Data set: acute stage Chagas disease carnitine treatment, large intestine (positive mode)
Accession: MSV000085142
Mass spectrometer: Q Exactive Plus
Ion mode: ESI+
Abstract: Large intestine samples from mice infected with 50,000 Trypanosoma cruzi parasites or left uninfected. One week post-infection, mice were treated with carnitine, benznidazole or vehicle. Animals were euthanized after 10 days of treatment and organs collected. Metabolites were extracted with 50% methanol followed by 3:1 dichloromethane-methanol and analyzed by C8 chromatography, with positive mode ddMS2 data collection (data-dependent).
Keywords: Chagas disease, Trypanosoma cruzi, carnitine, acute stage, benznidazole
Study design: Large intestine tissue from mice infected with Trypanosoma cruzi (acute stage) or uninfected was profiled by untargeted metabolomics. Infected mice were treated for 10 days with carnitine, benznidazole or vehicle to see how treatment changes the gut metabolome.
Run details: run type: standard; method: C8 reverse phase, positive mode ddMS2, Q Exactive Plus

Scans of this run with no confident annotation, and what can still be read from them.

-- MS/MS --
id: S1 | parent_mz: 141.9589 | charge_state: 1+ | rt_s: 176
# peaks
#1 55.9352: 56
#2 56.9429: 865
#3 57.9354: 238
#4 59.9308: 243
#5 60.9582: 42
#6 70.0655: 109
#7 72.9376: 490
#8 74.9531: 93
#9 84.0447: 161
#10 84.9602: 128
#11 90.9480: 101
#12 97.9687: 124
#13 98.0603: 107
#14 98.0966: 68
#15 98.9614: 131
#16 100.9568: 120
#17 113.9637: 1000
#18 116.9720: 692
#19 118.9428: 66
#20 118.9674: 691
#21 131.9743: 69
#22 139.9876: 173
Reads as inorganic or metal-containing ion.

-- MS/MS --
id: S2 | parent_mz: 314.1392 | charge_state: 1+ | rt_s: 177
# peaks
#1 84.9611: 109
#2 91.0546: 84 "C7H7+ benzyl/tropylium"
#3 174.8999: 99
#4 184.1118: 68 "C13H14N+"
#5 212.1065: 127 "C14H14NO+"
#6 230.8892: 42
#7 248.9000: 93
#8 268.0961: 1000 "C16H14NO3+"
#9 269.0994: 178
#10 286.1067: 85 "C16H16NO4+"
#11 312.3609: 68
[M+H]+ of C18H19NO4, probably Coumarin 314, CCOC(=O)c1cc2cc3c4c(c2oc1=O)CCCN4CCC3. A better scan would help confirm this.
Ranked candidates for C18H19NO4 [M+H]+: Coumarin 314, CCOC(=O)c1cc2cc3c4c(c2oc1=O)CCCN4CCC3: 0.76; not listed: 0.24

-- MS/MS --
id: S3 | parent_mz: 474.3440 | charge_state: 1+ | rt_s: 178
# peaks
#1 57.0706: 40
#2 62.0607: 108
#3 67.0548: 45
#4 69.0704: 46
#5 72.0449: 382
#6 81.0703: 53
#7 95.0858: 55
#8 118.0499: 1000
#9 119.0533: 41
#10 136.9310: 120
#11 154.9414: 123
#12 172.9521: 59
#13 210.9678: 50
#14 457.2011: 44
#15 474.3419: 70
Fragments with one fitting formula: 118.0499 C4H8NO3+, 95.0858 C7H11+, 81.0703 C6H9+, 72.0449 C3H6NO+, 62.0607 C2H8NO+. Formula candidates: C25H48NO7+ (score 0.42, explains 66%).

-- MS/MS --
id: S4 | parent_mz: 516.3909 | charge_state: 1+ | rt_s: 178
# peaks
#1 60.0814: 111 "C3H10N+"
#2 67.0548: 53 "C5H7+"
#3 73.0289: 95 "C3H5O2+"
#4 81.0703: 55 "C6H9+"
#5 86.0968: 83 "C5H12N+"
#6 95.0858: 55 "C7H11+"
#7 104.1072: 1000 "C5H14NO+"
#8 105.1104: 45
#9 132.1018: 162 "C6H14NO2+"
#10 136.9308: 88
#11 154.9414: 99
#12 210.9675: 46
#13 475.2129: 76
#14 516.3891: 450 "precursor"
Tentatively LDGCC 18:1, CCCCCCCCC=CCCCCCCCC(=O)OCC(O)COC(OCC[N+](C)(C)C)C(=O)[O-] or a related isomer (C28H53NO7, [M+H]+). A better scan would help confirm this.
Ranked candidates for C28H53NO7 [M+H]+: LDGCC 18:1, CCCCCCCCC=CCCCCCCCC(=O)OCC(O)COC(OCC[N+](C)(C)C)C(=O)[O-]: 0.54; not listed: 0.46

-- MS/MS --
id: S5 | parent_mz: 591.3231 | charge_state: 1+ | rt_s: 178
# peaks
#1 55.0549: 58 "C4H7+"
#2 57.0705: 67 "C4H9+"
#3 67.0548: 105 "C5H7+"
#4 69.0704: 52 "C5H9+"
#5 79.0547: 54 "C6H7+"
#6 81.0704: 104 "C6H9+"
#7 84.0812: 89 "C5H10N+"
#8 86.0968: 74 "C5H12N+"
#9 91.0546: 337 "C7H7+"
#10 93.0701: 59 "C7H9+"
#11 95.0858: 94 "C7H11+"
#12 105.0701: 270 "C8H9+"
#13 117.0700: 216 "C9H9+"
#14 154.9412: 56
#15 155.0854: 70 "C12H11+"
#16 184.0731: 114 "C9H12O4+•"
#17 191.0853: 119 "C15H11+"
#18 205.1004: 56
#19 218.1086: 66
#20 233.1320: 213 "C18H17+"
#21 278.1897: 1000 "C20H24N+"
#22 279.1931: 195
Ion formula probably C38H43N2O4+.

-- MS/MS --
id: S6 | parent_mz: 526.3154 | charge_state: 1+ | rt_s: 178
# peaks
#1 57.0706: 360 "C4H9+"
#2 60.0814: 171 "C3H10N+"
#3 67.0548: 293 "C5H7+"
#4 71.0861: 248 "C5H11+"
#5 79.0547: 166 "C6H7+"
#6 81.0703: 260 "C6H9+"
#7 86.0968: 500 "C5H12N+"
#8 88.0397: 563 "C3H6NO2+"
#9 91.0545: 159 "C7H7+"
#10 93.0702: 148 "C7H9+"
#11 95.0858: 255 "C7H11+"
#12 98.9844: 313 "H4O4P+"
#13 104.1072: 715 "C5H14NO+"
#14 106.0501: 217 "C3H8NO3+"
#15 124.9997: 263 "C2H6O4P+"
#16 154.9414: 161
#17 155.0102: 209 "C3H8O5P+"
#18 184.0731: 1000 "C5H15NO4P+"
#19 341.3039: 638
#20 342.3075: 160
#21 385.2724: 260 "C18H42O6P+"
#22 524.3713: 149
Tentatively the lipid LPS 18:0 (C24H48NO9P, [M+H]+).

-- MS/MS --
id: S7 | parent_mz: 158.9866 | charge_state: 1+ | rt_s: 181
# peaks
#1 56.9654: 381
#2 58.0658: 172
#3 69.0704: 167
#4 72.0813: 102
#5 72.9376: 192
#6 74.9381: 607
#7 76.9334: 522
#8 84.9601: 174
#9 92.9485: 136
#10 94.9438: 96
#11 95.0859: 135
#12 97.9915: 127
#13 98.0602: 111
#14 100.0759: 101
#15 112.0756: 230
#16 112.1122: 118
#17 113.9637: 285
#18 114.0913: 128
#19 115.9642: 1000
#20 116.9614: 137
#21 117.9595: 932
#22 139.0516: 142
Reads as inorganic or metal-containing ion.

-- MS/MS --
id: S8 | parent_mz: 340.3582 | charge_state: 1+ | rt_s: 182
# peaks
#1 55.0549: 609 "C4H7+"
#2 56.9655: 174
#3 57.0342: 309 "C3H5O+"
#4 57.0706: 1000 "C4H9+"
#5 67.0548: 474 "C5H7+"
#6 69.0704: 743 "C5H9+"
#7 71.0861: 613 "C5H11+"
#8 72.0813: 195 "C4H10N+"
#9 79.0547: 177 "C6H7+"
#10 81.0703: 674 "C6H9+"
#11 83.0859: 492 "C6H11+"
#12 85.1015: 278 "C6H13+"
#13 91.0545: 221
#14 93.0702: 213 "C7H9+"
#15 95.0858: 739 "C7H11+"
#16 97.1015: 318 "C7H13+"
#17 107.0859: 172 "C8H11+"
#18 109.1013: 305 "C8H13+"
#19 121.1011: 181 "C9H13+"
#20 136.9308: 160
#21 155.1427: 243 "C10H19O+"
#22 340.3569: 964 "precursor"
Likely formula C22H45NO ([M+H]+, ion C22H46NO+).
Ranked candidates for C22H45NO [M+H]+: Docosanamide, CCCCCCCCCCCCCCCCCCCCCC(N)=O: 0.23; not listed: 0.77

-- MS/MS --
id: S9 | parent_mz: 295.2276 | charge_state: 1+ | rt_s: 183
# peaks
#1 55.0185: 293 "C3H3O+"
#2 55.0549: 517 "C4H7+"
#3 56.9655: 479
#4 57.0705: 924 "C4H9+"
#5 67.0548: 820 "C5H7+"
#6 69.0704: 833 "C5H9+"
#7 71.0861: 618 "C5H11+"
#8 79.0547: 448 "C6H7+"
#9 81.0703: 1000 "C6H9+"
#10 83.0859: 540 "C6H11+"
#11 84.9601: 294
#12 91.0545: 359 "C7H7+"
#13 93.0702: 469 "C7H9+"
#14 95.0858: 914 "C7H11+"
#15 97.1015: 299 "C7H13+"
#16 107.0857: 365 "C8H11+"
#17 109.0649: 389 "C7H9O+"
#18 109.1014: 491 "C8H13+"
#19 121.1013: 291 "C9H13+"
#20 136.9310: 370
#21 154.9413: 356
#22 277.2158: 579 "C18H29O2+"
Likely formula C18H30O3 ([M+H]+, ion C18H31O3+). Likely class: Fatty Acyls.

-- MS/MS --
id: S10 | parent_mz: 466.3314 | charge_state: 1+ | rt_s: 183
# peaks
#1 55.0549: 430 "C4H7+"
#2 57.0705: 928 "C4H9+"
#3 67.0548: 593 "C5H7+"
#4 69.0704: 484 "C5H9+"
#5 71.0861: 572 "C5H11+"
#6 81.0703: 750 "C6H9+"
#7 83.0858: 320 "C6H11+"
#8 84.0811: 308 "C5H10N+"
#9 85.1017: 248 "C6H13+"
#10 86.0968: 294 "C5H12N+"
#11 89.0599: 491
#12 91.0546: 954 "C7H7+"
#13 93.0702: 287 "C7H9+"
#14 95.0858: 652 "C7H11+"
#15 98.9843: 320 "H4O4P+"
#16 109.1014: 390 "C8H13+"
#17 136.9308: 251
#18 154.9413: 285
#19 294.3147: 1000 "C20H40N+"
#20 312.3246: 471
#21 448.3177: 318 "C23H47NO5P+"
#22 466.3287: 667 "precursor"
Likely formula C23H48NO6P ([M+H]+, ion C23H49NO6P+).

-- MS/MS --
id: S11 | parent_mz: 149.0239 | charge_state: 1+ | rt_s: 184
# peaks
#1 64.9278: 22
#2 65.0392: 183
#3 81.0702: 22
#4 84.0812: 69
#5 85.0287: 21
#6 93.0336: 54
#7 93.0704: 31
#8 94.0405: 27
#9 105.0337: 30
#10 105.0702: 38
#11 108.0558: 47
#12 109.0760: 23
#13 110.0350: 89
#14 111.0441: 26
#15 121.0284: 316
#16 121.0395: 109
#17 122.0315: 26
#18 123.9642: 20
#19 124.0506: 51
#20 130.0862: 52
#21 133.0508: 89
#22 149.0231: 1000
Mass differences fit CO to 121.0284. Fragments with one fitting formula: 93.0336 C6H5O+, 85.0287 C4H5O2+.

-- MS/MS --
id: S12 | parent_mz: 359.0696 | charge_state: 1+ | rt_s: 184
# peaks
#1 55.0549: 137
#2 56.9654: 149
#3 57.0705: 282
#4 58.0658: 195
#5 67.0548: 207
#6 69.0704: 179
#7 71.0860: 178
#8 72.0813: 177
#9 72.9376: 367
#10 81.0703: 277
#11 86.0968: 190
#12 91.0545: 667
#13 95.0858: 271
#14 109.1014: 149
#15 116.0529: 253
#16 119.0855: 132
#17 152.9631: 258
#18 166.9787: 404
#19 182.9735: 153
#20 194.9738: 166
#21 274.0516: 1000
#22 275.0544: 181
Fragments with one fitting formula: 119.0855 C9H11+, 109.1014 C8H13+, 95.0858 C7H11+, 91.0545 C7H7+, 86.0968 C5H12N+, 81.0703 C6H9+, 72.0813 C4H10N+, 71.0860 C5H11+, 69.0704 C5H9+, 67.0548 C5H7+, 58.0658 C3H8N+, 57.0705 C4H9+, 55.0549 C4H7+. Often a marker: 91.0545 (benzyl or tropylium); isomers are possible.

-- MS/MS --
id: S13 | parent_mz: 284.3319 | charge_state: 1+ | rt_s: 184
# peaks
#1 55.0549: 88 "C4H7+"
#2 56.9655: 73
#3 57.0705: 226 "C4H9+"
#4 58.0658: 32 "C3H8N+"
#5 60.0814: 201 "C3H10N+"
#6 67.0548: 69
#7 69.0704: 108 "C5H9+"
#8 71.0860: 120 "C5H11+"
#9 79.0546: 32
#10 81.0703: 100
#11 83.0859: 70 "C6H11+"
#12 85.1015: 50 "C6H13+"
#13 89.0601: 60
#14 91.0547: 28
#15 93.0702: 61
#16 95.0858: 116
#17 97.1015: 41 "C7H13+"
#18 107.0856: 42
#19 109.1014: 67
#20 121.1012: 32
#21 123.1166: 28
#22 284.3302: 1000 "precursor"
Tentatively cetrimonium, CCCCCCCCCCCCCCCC[N+](C)(C)C or a related isomer (C19H42N, [M]+). Likely class: Organonitrogen compounds.
Ranked candidates for C19H42N [M]+: cetrimonium, CCCCCCCCCCCCCCCC[N+](C)(C)C: 0.53; trimethyl(4,8,12-trimethyltridecyl)azanium, CC(C)CCCC(C)CCCC(C)CCC[N+](C)(C)C: 0.04; not listed: 0.43

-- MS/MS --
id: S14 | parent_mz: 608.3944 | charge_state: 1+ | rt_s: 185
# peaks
#1 57.0706: 49 "C4H9+"
#2 60.0814: 67 "C3H10N+"
#3 67.0547: 45 "C5H7+"
#4 81.0703: 52 "C6H9+"
#5 86.0968: 323 "C5H12N+"
#6 95.0858: 52 "C7H11+"
#7 104.1072: 54 "C5H14NO+"
#8 124.9998: 205 "C2H6O4P+"
#9 184.0731: 1000 "C5H15NO4P+"
#10 185.0768: 49
#11 425.3251: 47 "C25H45O5+"
#12 608.3898: 86 "precursor"
Tentatively the lipid PC 22:1;O (C30H58NO9P, [M+H]+).

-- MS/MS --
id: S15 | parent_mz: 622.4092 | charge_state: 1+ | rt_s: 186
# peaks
#1 60.0814: 68 "C3H10N+"
#2 86.0968: 338 "C5H12N+"
#3 124.9997: 222 "C2H6O4P+"
#4 184.0730: 1000 "C5H15NO4P+"
#5 185.0766: 48
#6 622.4051: 59 "precursor"
Probably PC 23:1;O, C31H60NO9P, as [M+H]+.

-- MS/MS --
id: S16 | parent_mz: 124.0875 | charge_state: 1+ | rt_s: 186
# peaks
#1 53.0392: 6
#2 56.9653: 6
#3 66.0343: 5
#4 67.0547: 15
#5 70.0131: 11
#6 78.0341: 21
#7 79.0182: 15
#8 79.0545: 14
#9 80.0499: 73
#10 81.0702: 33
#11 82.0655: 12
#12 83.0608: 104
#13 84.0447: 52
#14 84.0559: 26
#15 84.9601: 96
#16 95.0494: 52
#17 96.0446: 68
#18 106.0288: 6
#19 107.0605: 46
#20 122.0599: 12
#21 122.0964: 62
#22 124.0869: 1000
Ion formula C6H10N3+; adduct and structure open.

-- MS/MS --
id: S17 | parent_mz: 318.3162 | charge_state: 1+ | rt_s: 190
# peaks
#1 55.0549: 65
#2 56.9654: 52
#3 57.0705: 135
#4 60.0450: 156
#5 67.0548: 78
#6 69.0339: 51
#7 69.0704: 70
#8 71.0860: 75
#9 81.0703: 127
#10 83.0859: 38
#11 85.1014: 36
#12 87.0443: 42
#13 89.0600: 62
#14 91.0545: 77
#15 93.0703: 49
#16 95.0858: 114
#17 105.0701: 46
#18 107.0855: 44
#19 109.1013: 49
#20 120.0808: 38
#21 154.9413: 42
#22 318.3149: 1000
Fragments with one fitting formula: 120.0808 C8H10N+, 109.1013 C8H13+, 107.0855 C8H11+, 105.0701 C8H9+, 95.0858 C7H11+, 93.0703 C7H9+, 91.0545 C7H7+, 89.0600 C4H9O2+, 87.0443 C4H7O2+, 85.1014 C6H13+, 83.0859 C6H11+, 81.0703 C6H9+, 71.0860 C5H11+, 69.0704 C5H9+, 69.0339 C4H5O+, 67.0548 C5H7+, 60.0450 C2H6NO+, 57.0705 C4H9+, 55.0549 C4H7+. Often a marker: 120.0808 (phenylalanine immonium), 91.0545 (benzyl or tropylium), 89.0600 (polyethylene glycol unit); isomers are possible.

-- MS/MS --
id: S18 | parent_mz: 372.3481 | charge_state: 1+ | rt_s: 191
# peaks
#1 55.0550: 180 "C4H7+"
#2 57.0706: 385 "C4H9+"
#3 67.0548: 139 "C5H7+"
#4 69.0705: 167 "C5H9+"
#5 71.0861: 203 "C5H11+"
#6 81.0703: 190 "C6H9+"
#7 83.0860: 102 "C6H11+"
#8 85.1015: 84 "C6H13+"
#9 86.0969: 68 "C5H12N+"
#10 89.0599: 76
#11 93.0703: 64 "C7H9+"
#12 95.0858: 193 "C7H11+"
#13 97.1015: 64 "C7H13+"
#14 101.0600: 175 "C5H9O2+"
#15 107.0857: 68 "C8H11+"
#16 109.1013: 98 "C8H13+"
#17 111.0442: 185 "C6H7O2+"
#18 129.0546: 201 "C6H9O3+"
#19 147.0651: 102
#20 283.2625: 1000 "C18H35O2+"
#21 284.2657: 195
#22 372.3485: 625 "precursor"
Ion formula probably C22H46NO3+.

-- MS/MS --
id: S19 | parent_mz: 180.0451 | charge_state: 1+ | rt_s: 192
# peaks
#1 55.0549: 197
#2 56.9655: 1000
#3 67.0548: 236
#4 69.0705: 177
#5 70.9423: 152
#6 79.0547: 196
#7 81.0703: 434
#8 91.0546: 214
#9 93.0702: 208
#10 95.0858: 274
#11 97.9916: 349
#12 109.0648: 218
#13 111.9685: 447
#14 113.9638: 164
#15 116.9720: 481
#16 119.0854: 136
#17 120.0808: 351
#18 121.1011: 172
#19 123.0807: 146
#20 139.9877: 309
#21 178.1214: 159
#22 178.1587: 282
Unknown.

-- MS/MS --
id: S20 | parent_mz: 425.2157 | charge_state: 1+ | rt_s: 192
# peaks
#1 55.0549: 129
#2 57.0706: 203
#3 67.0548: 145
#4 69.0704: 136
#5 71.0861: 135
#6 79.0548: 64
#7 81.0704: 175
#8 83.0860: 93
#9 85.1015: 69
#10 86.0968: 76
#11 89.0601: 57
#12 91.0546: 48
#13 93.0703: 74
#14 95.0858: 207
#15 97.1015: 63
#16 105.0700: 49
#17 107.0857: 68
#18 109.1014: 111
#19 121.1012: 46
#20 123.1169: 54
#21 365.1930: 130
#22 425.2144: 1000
Fragments with one fitting formula: 123.1169 C9H15+, 121.1012 C9H13+, 109.1014 C8H13+, 107.0857 C8H11+, 105.0700 C8H9+, 97.1015 C7H13+, 95.0858 C7H11+, 93.0703 C7H9+, 91.0546 C7H7+, 89.0601 C4H9O2+, 86.0968 C5H12N+, 85.1015 C6H13+, 83.0860 C6H11+, 81.0704 C6H9+, 79.0548 C6H7+, 71.0861 C5H11+, 69.0704 C5H9+, 67.0548 C5H7+, 57.0706 C4H9+, 55.0549 C4H7+. Often a marker: 91.0546 (benzyl or tropylium), 89.0601 (polyethylene glycol unit); isomers are possible.

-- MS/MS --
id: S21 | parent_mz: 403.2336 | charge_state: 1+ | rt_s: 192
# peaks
#1 55.0549: 193 "C4H7+"
#2 57.0706: 410 "C4H9+"
#3 67.0548: 242 "C5H7+"
#4 69.0704: 212 "C5H9+"
#5 71.0861: 195 "C5H11+"
#6 81.0703: 406 "C6H9+"
#7 83.0859: 143 "C6H11+"
#8 91.0547: 134 "C7H7+"
#9 93.0702: 172 "C7H9+"
#10 95.0858: 399 "C7H11+"
#11 105.0701: 128 "C8H9+"
#12 107.0855: 136 "C8H11+"
#13 109.1013: 225 "C8H13+"
#14 129.0182: 1000 "C5H5O4+"
#15 137.0456: 151 "C4H9O5+"
#16 139.0024: 288
#17 157.0130: 332 "C6H5O5+"
#18 185.0805: 386 "C9H13O4+"
#19 259.1527: 129
#20 283.2626: 395
#21 284.2661: 250
#22 401.3424: 148
Ion formula probably C20H35O8+.

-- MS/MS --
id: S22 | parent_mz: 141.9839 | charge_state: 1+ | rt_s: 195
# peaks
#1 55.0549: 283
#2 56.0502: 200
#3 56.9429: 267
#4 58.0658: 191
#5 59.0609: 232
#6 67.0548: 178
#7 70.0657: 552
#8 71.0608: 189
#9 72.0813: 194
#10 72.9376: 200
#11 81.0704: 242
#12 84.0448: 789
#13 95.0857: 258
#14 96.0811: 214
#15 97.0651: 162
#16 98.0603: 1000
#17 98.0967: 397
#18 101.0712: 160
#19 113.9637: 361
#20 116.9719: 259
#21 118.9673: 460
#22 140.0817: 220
Not annotated.
